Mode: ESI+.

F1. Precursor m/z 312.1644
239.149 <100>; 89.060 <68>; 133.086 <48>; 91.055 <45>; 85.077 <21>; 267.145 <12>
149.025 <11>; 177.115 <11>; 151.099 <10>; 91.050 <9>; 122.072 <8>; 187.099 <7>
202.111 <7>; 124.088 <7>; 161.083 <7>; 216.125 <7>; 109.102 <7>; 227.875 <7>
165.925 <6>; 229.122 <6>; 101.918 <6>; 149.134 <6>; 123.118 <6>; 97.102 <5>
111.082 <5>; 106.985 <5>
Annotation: Losses from the precursor: CH3NO to 267.145. Fragments with one fitting formula: 133.086 C6H13O3+, 123.118 C9H15+, 109.102 C8H13+, 91.055 C7H7+, 89.060 C4H9O2+. Commonly read as 133.086 (polyethylene glycol unit), 91.055 (benzyl or tropylium), 89.060 (polyethylene glycol unit), though other structures fit. Candidate ion formulas, none certain: C12H26NO8+, score 0.49. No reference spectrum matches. Retention 6.7 min.

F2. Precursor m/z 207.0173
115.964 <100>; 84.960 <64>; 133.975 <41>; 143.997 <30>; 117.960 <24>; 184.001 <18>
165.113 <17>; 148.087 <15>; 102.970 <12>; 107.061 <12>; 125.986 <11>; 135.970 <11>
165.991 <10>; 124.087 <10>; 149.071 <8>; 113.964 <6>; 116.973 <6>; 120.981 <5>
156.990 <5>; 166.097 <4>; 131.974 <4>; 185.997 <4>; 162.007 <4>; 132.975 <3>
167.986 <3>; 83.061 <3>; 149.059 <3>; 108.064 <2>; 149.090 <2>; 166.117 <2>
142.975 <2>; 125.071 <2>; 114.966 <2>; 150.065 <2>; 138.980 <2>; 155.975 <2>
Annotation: Likely inorganic or metal-containing ion. Estimated probability 0.80. Retention 7.8 min.

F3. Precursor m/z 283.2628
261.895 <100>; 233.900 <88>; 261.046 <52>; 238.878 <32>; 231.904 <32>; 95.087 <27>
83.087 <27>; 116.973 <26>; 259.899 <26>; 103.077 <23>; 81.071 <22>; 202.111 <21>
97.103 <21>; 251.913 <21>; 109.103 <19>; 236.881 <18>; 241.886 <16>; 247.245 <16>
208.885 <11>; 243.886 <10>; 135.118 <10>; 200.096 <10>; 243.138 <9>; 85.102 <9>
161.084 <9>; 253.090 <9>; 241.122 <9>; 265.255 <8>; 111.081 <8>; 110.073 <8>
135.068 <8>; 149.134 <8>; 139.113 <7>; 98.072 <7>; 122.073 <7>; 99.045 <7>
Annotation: Composition C18H35O2+; not identified further. This scan alone may not settle the call. Much of the strong signal is not assigned to this ion. Retention 6.3 min.

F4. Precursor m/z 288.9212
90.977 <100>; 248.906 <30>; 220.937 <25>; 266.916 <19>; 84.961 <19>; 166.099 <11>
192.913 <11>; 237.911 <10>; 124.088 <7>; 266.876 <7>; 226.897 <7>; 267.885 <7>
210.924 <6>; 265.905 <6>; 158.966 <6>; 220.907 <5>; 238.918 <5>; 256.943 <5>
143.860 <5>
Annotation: Likely inorganic or metal-containing ion. Estimated probability 0.65. Retention 9.0 min.

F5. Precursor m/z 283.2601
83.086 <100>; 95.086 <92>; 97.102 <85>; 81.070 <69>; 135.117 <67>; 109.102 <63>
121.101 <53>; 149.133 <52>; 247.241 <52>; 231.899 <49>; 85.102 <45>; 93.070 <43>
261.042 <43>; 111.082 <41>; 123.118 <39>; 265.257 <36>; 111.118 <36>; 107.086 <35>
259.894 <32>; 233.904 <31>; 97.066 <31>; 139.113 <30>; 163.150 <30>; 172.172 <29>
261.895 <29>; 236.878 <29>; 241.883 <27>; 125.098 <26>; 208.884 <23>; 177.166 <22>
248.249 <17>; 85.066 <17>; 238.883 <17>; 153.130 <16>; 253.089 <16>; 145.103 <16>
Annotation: Fragments with one fitting formula: 83.086 C6H11+, 81.070 C6H9+. No formula scored well. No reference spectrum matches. Retention 5.8 min.

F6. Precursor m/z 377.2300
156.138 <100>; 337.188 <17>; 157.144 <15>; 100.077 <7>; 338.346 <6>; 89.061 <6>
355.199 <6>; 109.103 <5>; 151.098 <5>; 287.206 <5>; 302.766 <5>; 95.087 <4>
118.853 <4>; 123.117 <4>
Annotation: Fragments with one fitting formula: 156.138 C9H18NO+, 151.098 C7H11N4+. No formula scored well. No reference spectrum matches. Retention 6.2 min.

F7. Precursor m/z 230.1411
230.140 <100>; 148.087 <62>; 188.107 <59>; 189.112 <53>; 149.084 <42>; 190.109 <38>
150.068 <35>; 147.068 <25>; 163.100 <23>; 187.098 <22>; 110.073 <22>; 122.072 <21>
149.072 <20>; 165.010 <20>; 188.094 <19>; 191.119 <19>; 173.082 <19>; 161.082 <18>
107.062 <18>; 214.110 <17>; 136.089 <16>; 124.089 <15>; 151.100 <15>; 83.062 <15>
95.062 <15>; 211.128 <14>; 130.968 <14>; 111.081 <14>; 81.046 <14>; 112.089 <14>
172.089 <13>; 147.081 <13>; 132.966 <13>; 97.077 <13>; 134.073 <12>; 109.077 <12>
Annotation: Losses from the precursor: C3H6 to 188.094. Fragments with one fitting formula: 122.072 C6H8N3+. No formula scored well. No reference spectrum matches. Retention 7.5 min.

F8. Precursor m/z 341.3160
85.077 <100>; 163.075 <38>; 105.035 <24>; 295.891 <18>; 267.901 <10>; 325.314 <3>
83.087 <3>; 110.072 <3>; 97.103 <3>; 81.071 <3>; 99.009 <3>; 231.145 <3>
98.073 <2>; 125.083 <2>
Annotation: Fragments with one fitting formula: 85.077 C4H9N2+. Candidate ion formulas, none certain: C20H41N2O2+, score 0.42. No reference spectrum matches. Retention 6.0 min.

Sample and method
Source given for the study: drinking fountain
Instrument: Q Exactive
Preparation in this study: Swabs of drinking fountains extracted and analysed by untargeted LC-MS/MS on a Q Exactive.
Setting: public drinking fountain
Material: drinking fountain swab
Dataset: Wide MS Course Human Habitat Group 5
